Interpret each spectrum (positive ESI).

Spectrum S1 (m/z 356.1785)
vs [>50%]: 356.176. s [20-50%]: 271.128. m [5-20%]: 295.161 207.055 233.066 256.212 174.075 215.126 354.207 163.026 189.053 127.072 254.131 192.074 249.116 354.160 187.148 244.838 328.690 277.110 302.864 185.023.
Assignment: No annotation. Observed at 4.0 min.

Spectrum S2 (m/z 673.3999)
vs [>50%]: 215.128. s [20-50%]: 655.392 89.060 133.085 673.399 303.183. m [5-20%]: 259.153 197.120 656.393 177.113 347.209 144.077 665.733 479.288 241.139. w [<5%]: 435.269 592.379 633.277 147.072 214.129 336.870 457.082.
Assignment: Tentative composition C31H61O15+. This scan alone may not settle the call. Estimated probability 0.81. Observed at 4.0 min.
Candidates for C31H60O15 [M+H]+, with the chance of each: C#CCOCCOCCOCCOCCOCCOCCOCCOCCOCCOCCOCCOCCOCCOCCO: 0.10 | something else: 0.90
Peaks: 673.399 = C31H61O15+ (precursor) | 655.392 = C31H59O14+ (loss of H2O) | 259.153 = C13H23O5+ | 215.128 = C11H19O4+ | 89.060 = C4H9O2+

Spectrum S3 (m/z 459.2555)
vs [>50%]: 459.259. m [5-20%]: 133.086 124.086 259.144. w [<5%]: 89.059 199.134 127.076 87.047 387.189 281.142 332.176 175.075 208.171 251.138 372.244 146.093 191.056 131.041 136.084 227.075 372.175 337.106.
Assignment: Low-mass fragments fit 124.086 C6H10N3+, 89.059 C4H9O2+. Possible markers: 89.059 (polyethylene glycol unit). Observed at 4.0 min.

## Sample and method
Organism: Homo sapiens
MS platform: maXis impact HD
Sample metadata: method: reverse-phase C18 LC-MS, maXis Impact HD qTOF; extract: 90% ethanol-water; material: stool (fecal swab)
Title: American Gut Phase 1 - Metabolomics
